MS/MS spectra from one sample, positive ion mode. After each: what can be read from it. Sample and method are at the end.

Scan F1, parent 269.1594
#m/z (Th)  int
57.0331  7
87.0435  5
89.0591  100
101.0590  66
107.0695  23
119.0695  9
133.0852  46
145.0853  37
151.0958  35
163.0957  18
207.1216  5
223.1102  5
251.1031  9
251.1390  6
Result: Ranked ion formulas (unconfirmed): C11H25O7+ (score 0.84, explains 78%). Top candidate: [M+H]+ of C11H24O7. Assuming C11H25O7+: main product ions: 207.1216 C9H19O5+, 163.0957 C7H15O4+, 151.0958 C6H15O4+, 145.0853 C7H13O3+, 133.0852 C6H13O3+, 119.0695 C5H11O3+, 107.0695 C4H11O3+, 101.0590 C5H9O2+, 89.0591 C4H9O2+, 87.0435 C4H7O2+, 57.0331 C3H5O+. It comes off at 114 s.

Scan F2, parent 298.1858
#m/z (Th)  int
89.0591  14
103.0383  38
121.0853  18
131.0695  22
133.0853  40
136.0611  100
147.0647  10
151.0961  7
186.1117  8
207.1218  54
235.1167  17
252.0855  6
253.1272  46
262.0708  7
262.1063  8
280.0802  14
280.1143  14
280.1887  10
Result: C12H28NO7+; most likely C12H24O7 as [M+NH4]+. No structure assigned. Confidence 0.78. It comes off at 131 s.
Ranked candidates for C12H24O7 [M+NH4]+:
  CCOC(=O)COCCOCCOCCOCCO 0.26
  other 0.74
Annotated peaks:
  89.0591 = C4H9O2+
  103.0383 = C4H7O3+ (loss of C8H21NO4)
  121.0853 = C5H13O3+ (loss of C7H15NO4)
  131.0695 = C6H11O3+ (loss of C6H17NO4)
  133.0853 = C6H13O3+ (loss of C6H15NO4)
  147.0647 = C6H11O4+ (loss of C6H17NO3)
  151.0961 = C6H15O4+ (loss of C6H13NO3)
  186.1117 = C9H16NO3+ (loss of C3H12O4)
  207.1218 = C9H19O5+ (loss of C3H9NO2)
  235.1167 = C10H19O6+ (loss of C2H9NO)
  253.1272 = C10H21O7+ (loss of C2H7N)

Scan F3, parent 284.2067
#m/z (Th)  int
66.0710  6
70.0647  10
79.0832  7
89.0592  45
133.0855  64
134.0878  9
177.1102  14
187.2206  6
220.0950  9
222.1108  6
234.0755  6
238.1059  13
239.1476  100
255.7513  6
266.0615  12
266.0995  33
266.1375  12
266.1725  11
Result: C12H30NO6+; most likely C12H26O6 as [M+NH4]+. No structure assigned. Likely class: Organooxygen compounds. Confidence 0.88. It comes off at 105 s.
Ranked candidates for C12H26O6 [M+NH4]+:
  3,6,9,12,15-Pentaoxaheptadecan-1-ol, CCOCCOCCOCCOCCOCCO 0.41
  other 0.59
Annotated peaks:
  89.0592 = C4H9O2+ (loss of C8H21NO4)
  133.0855 = C6H13O3+ (loss of C6H17NO3)
  239.1476 = C10H23O6+ (loss of C2H7N)

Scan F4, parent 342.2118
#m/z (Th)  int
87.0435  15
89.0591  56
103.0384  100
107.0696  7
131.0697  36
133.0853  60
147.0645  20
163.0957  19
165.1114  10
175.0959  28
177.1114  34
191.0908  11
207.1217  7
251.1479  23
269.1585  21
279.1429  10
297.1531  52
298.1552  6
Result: Tentatively CCOC(=O)COCCOCCOCCOCCOCCO or a related isomer (C14H28O8, [M+NH4]+). Confidence 0.51. It comes off at 160 s.
Ranked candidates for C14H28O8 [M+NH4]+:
  CCOC(=O)COCCOCCOCCOCCOCCO 0.42
  other 0.58
Annotated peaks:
  87.0435 = C4H7O2+
  89.0591 = C4H9O2+
  103.0384 = C4H7O3+
  107.0696 = C4H11O3+
  131.0697 = C6H11O3+
  133.0853 = C6H13O3+
  147.0645 = C6H11O4+ (loss of C8H21NO4)
  163.0957 = C7H15O4+ (loss of C7H17NO4)
  165.1114 = C7H17O4+ (loss of C7H15NO4)
  175.0959 = C8H15O4+ (loss of C6H17NO4)
  177.1114 = C8H17O4+ (loss of C6H15NO4)
  207.1217 = C9H19O5+ (loss of C5H13NO3)
  251.1479 = C11H23O6+ (loss of C3H9NO2)
  269.1585 = C11H25O7+ (loss of C3H7NO)
  279.1429 = C12H23O7+ (loss of C2H9NO)
  297.1531 = C12H25O8+ (loss of C2H7N)

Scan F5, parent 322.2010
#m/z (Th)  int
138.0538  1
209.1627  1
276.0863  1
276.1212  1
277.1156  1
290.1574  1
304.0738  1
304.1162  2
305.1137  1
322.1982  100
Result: C18H28NO4+; most likely C18H27NO4 as [M+H]+. No structure assigned. It comes off at 114 s.

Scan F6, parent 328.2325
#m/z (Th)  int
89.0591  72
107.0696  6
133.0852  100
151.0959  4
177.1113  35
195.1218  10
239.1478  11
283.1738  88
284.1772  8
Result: Tentatively CCOCCOCCOCCOCCOCCOCCO (C14H30O7, [M+NH4]+). Likely class: Organooxygen compounds. Confidence 0.63. It comes off at 155 s.
Ranked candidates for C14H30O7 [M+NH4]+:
  CCOCCOCCOCCOCCOCCOCCO 0.63
  other 0.37
Annotated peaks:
  89.0591 = C4H9O2+
  107.0696 = C4H11O3+
  133.0852 = C6H13O3+ (loss of C8H21NO4)
  151.0959 = C6H15O4+ (loss of C8H19NO3)
  177.1113 = C8H17O4+ (loss of C6H17NO3)
  195.1218 = C8H19O5+ (loss of C6H15NO2)
  239.1478 = C10H23O6+ (loss of C4H11NO)
  283.1738 = C12H27O7+ (loss of C2H7N)

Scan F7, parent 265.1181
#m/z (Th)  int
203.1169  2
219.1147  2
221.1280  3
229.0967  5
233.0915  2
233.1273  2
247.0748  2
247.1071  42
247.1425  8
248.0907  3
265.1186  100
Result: C13H17N2O4+; most likely C13H16N2O4 as [M+H]+. No structure assigned. Confidence 0.73. It comes off at 145 s.
Annotated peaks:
  203.1169 = C12H15N2O+ (loss of CH2O3)
  221.1280 = C12H17N2O2+ (loss of CO2)
  229.0967 = C13H13N2O2+ (loss of 2 H2O)
  233.0915 = C12H13N2O3+ (loss of CH4O)
  247.1071 = C13H15N2O3+ (loss of H2O)
  248.0907 = C13H14NO4+ (loss of NH3)
  265.1186 = precursor

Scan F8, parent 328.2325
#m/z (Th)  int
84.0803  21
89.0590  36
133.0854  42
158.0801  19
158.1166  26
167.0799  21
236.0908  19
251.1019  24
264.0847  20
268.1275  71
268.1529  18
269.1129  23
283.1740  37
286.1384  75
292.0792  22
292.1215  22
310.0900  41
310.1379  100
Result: Ion formula probably C14H34NO7+. This scan alone may not settle the call. It comes off at 138 s.

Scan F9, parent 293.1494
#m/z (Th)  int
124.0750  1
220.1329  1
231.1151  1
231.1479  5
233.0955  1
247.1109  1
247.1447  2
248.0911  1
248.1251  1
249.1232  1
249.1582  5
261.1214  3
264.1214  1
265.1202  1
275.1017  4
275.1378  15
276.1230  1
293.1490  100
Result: Tentatively Epiderstatin, CC1CC(C)C(O)=NC1=CC(=O)CC1CC(=O)N=C(O)C1 (C15H20N2O4, [M+H]+). Confidence 0.55. It comes off at 149 s.
Ranked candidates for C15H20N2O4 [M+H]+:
  Epiderstatin, CC1CC(C)C(O)=NC1=CC(=O)CC1CC(=O)N=C(O)C1 0.55
  CC1(C)CC(=N)C(=C(O)CC2CC(=O)NC(=O)C2)C(=O)C1 0.03
  other 0.42
Annotated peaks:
  124.0750 = C7H10NO+ (loss of C8H11NO3)
  220.1329 = C13H18NO2+ (loss of C2H3NO2)
  231.1479 = C14H19N2O+ (loss of CH2O3)
  248.0911 = C13H14NO4+ (loss of C2H7N)
  249.1232 = C13H17N2O3+ (loss of C2H4O)
  249.1582 = C14H21N2O2+ (loss of CO2)
  261.1214 = C14H17N2O3+ (loss of CH4O)
  264.1214 = C14H18NO4+ (loss of CH3N)
  275.1378 = C15H19N2O3+ (loss of H2O)
  293.1490 = precursor

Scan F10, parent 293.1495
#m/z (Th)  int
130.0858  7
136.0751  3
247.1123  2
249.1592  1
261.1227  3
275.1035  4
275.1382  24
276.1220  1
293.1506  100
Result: Neutral losses: H2O to 275.1382, CH4O to 261.1227. Ranked ion formulas (unconfirmed): C15H21N2O4+ (score 0.96, explains 59%). Top candidate: [M+H]+ of C15H20N2O4. Assuming C15H21N2O4+: main product ions: 276.1220 C15H18NO4+, 275.1382 C15H19N2O3+, 261.1227 C14H17N2O3+, 249.1592 C14H21N2O2+, 136.0751 C8H10NO+, 130.0858 C6H12NO2+. It comes off at 169 s.

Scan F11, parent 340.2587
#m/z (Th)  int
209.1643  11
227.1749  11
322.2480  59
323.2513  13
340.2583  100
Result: [M+H]+ of C18H33N3O3, probably O=C1CCCCCNC(=O)CCCCCNC(=O)CCCCCN1. Likely class: Lactams. Confidence 0.75. It comes off at 198 s.
Ranked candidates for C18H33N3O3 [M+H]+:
  O=C1CCCCCNC(=O)CCCCCNC(=O)CCCCCN1 0.75
  other 0.25
Annotated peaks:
  209.1643 = C12H21N2O+ (loss of C6H13NO2)
  227.1749 = C12H23N2O2+ (loss of C6H11NO)
  322.2480 = C18H32N3O2+ (loss of H2O)
  340.2583 = precursor

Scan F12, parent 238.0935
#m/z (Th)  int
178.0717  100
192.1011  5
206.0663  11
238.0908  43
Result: Ion formula probably C9H12N5O3+. Confidence 0.67. It comes off at 111 s.
Ranked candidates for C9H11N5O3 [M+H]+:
  COC(=O)C(C)Nc1nc2nc[nH]c2c(=O)[nH]1 (in silico) 0.14
  other 0.86
Annotated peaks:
  178.0717 = C7H8N5O+ (loss of C2H4O2)
  206.0663 = C8H8N5O2+ (loss of CH4O)
  238.0908 = precursor

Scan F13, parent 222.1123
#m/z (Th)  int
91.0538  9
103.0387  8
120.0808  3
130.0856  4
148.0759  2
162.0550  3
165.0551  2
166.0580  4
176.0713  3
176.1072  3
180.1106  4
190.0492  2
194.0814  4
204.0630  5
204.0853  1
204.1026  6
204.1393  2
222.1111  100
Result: C12H16NO3+; most likely C12H15NO3 as [M+H]+. No structure assigned. This scan alone may not settle the call. Confidence 0.78. It comes off at 107 s.
Annotated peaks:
  91.0538 = C7H7+ (loss of C5H9NO3)
  103.0387 = C4H7O3+ (loss of C8H9N)
  120.0808 = C8H10N+ (loss of C4H6O3)
  130.0856 = C6H12NO2+ (loss of C6H4O)
  148.0759 = C9H10NO+ (loss of C3H6O2)
  162.0550 = C9H8NO2+ (loss of C3H8O)
  176.1072 = C11H14NO+ (loss of CH2O2)
  222.1111 = precursor

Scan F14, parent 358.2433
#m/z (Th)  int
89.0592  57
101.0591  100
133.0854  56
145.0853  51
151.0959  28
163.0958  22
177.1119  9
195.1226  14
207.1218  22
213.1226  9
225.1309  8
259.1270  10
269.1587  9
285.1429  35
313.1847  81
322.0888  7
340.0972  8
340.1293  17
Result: C15H36NO8+; most likely C15H32O8 as [M+NH4]+. No structure assigned. Confidence 0.83. It comes off at 140 s.
Annotated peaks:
  89.0592 = C4H9O2+
  101.0591 = C5H9O2+
  133.0854 = C6H13O3+
  145.0853 = C7H13O3+
  151.0959 = C6H15O4+
  163.0958 = C7H15O4+ (loss of C8H21NO4)
  177.1119 = C8H17O4+ (loss of C7H19NO4)
  195.1226 = C8H19O5+ (loss of C7H17NO3)
  269.1587 = C11H25O7+ (loss of C4H11NO)
  313.1847 = C13H29O8+ (loss of C2H7N)

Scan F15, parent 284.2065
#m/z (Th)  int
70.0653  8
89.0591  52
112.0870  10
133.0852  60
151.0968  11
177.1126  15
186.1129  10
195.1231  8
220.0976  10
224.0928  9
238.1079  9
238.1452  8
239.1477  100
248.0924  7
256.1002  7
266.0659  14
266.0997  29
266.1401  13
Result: C12H30NO6+; most likely C12H26O6 as [M+NH4]+. No structure assigned. Likely class: Organooxygen compounds. Confidence 0.89. It comes off at 106 s.
Ranked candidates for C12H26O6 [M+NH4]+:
  3,6,9,12,15-Pentaoxaheptadecan-1-ol, CCOCCOCCOCCOCCOCCO 0.41
  other 0.59
Annotated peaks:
  89.0591 = C4H9O2+ (loss of C8H21NO4)
  133.0852 = C6H13O3+ (loss of C6H17NO3)
  151.0968 = C6H15O4+ (loss of C6H15NO2)
  239.1477 = C10H23O6+ (loss of C2H7N)

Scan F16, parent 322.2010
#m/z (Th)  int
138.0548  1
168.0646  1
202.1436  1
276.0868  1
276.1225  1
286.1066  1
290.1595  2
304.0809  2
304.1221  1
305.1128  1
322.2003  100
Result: Ion formula probably C18H28NO4+. This scan alone may not settle the call. It comes off at 112 s.

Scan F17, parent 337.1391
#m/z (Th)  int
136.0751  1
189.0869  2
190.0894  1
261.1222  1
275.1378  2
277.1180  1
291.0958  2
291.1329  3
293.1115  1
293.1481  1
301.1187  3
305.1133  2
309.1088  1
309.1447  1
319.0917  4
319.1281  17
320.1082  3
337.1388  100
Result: Ion formula probably C16H21N2O6+. Confidence 0.85. It comes off at 110 s.
Annotated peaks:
  136.0751 = C8H10NO+
  189.0869 = C7H13N2O4+ (loss of C9H8O2)
  261.1222 = C14H17N2O3+ (loss of C2H4O3)
  275.1378 = C15H19N2O3+ (loss of CH2O3)
  277.1180 = C14H17N2O4+ (loss of C2H4O2)
  291.0958 = C14H15N2O5+ (loss of C2H6O)
  291.1329 = C15H19N2O4+ (loss of CH2O2)
  293.1115 = C14H17N2O5+ (loss of C2H4O)
  293.1481 = C15H21N2O4+ (loss of CO2)
  319.1281 = C16H19N2O5+ (loss of H2O)
  337.1388 = precursor

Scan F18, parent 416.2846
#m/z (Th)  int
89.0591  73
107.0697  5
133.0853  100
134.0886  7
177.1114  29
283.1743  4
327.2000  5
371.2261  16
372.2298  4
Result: C18H42NO9+; most likely C18H38O9 as [M+NH4]+. No structure assigned. Likely class: Organooxygen compounds. Confidence 0.84. It comes off at 192 s.
Ranked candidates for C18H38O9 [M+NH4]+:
  3,6,9,12,15,18,21,24-octaoxahexacosan-1-ol, CCOCCOCCOCCOCCOCCOCCOCCOCCO 0.41
  other 0.59
Annotated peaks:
  89.0591 = C4H9O2+
  107.0697 = C4H11O3+
  133.0853 = C6H13O3+
  177.1114 = C8H17O4+
  283.1743 = C12H27O7+ (loss of C6H15NO2)
  327.2000 = C14H31O8+ (loss of C4H11NO)
  371.2261 = C16H35O9+ (loss of C2H7N)

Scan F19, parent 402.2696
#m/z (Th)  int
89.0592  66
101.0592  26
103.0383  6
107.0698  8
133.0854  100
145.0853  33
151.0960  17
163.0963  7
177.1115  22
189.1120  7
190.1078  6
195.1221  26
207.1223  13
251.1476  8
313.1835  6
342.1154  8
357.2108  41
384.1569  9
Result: C17H40NO9+; most likely C17H36O9 as [M+NH4]+. No structure assigned. Confidence 0.90. It comes off at 164 s.
Annotated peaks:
  89.0592 = C4H9O2+
  101.0592 = C5H9O2+
  103.0383 = C4H7O3+
  107.0698 = C4H11O3+
  133.0854 = C6H13O3+
  145.0853 = C7H13O3+
  151.0960 = C6H15O4+
  163.0963 = C7H15O4+
  177.1115 = C8H17O4+
  189.1120 = C9H17O4+
  195.1221 = C8H19O5+
  207.1223 = C9H19O5+ (loss of C8H21NO4)
  313.1835 = C13H29O8+ (loss of C4H11NO)
  357.2108 = C15H33O9+ (loss of C2H7N)

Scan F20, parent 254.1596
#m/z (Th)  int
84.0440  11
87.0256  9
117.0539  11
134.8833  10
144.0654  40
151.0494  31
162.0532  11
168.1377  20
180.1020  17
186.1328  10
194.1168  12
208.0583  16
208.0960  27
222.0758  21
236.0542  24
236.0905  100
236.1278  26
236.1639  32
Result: The ion is C10H24NO6+. This scan alone may not settle the call. It comes off at 100 s.

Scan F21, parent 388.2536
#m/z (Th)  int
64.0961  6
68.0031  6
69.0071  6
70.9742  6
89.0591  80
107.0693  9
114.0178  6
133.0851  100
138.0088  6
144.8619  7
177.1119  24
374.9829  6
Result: [M+NH4]+ of C16H34O9, probably Octaethylene glycol, OCCOCCOCCOCCOCCOCCOCCOCCO. Likely class: Organooxygen compounds. Confidence 0.89. It comes off at 193 s.
Ranked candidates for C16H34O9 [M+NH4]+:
  Octaethylene glycol, OCCOCCOCCOCCOCCOCCOCCOCCO 0.89
  other 0.11
Annotated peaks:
  89.0591 = C4H9O2+
  107.0693 = C4H11O3+
  133.0851 = C6H13O3+
  177.1119 = C8H17O4+

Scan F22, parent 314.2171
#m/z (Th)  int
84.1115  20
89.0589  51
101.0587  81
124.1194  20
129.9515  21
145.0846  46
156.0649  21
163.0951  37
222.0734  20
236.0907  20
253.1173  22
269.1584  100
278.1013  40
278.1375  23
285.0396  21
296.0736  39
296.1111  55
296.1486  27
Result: Ion formula probably C13H32NO7+. This scan alone may not settle the call. It comes off at 110 s.

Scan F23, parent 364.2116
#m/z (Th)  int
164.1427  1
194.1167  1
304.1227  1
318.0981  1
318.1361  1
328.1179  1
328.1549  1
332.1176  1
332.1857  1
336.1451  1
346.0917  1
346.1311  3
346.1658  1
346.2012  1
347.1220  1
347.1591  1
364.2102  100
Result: The ion is C20H30NO5+. This scan alone may not settle the call. It comes off at 169 s.

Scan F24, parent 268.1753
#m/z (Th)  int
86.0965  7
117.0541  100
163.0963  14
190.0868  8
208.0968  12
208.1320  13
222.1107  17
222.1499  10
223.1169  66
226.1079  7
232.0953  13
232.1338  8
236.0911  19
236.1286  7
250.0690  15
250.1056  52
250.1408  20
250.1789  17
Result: C11H26NO6+; most likely C11H22O6 as [M+NH4]+. No structure assigned. This scan alone may not settle the call. Confidence 0.76. It comes off at 152 s.
Annotated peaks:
  117.0541 = C5H9O3+ (loss of C6H17NO3)
  163.0963 = C7H15O4+ (loss of C4H11NO2)
  223.1169 = C9H19O6+ (loss of C2H7N)

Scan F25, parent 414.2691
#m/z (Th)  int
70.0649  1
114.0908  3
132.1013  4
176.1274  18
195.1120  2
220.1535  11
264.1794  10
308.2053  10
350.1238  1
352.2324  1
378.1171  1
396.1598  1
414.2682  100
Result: C18H40NO9+; most likely C18H39NO9 as [M+H]+. No structure assigned. Confidence 0.82. It comes off at 144 s.
Ranked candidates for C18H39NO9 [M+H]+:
  OCCOCCOCCNCCOCCOCCOCCOCCOCCO 0.19
  OCCOCCOCCN(CCOCCOCCO)CCOCCOCCO 0.11
  OCCOCCOCCOCCOCCN(CCOCCO)CCOCCO (in silico) 0.03
  other 0.67
Annotated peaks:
  70.0649 = C4H8N+
  114.0908 = C6H12NO+
  132.1013 = C6H14NO2+
  176.1274 = C8H18NO3+
  220.1535 = C10H22NO4+ (loss of C8H18O5)
  264.1794 = C12H26NO5+ (loss of C6H14O4)
  308.2053 = C14H30NO6+ (loss of C4H10O3)
  352.2324 = C16H34NO7+ (loss of C2H6O2)
  414.2682 = precursor

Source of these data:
Source given for the study: environmental samples
Instrument: LTQ Orbitrap Elite
Study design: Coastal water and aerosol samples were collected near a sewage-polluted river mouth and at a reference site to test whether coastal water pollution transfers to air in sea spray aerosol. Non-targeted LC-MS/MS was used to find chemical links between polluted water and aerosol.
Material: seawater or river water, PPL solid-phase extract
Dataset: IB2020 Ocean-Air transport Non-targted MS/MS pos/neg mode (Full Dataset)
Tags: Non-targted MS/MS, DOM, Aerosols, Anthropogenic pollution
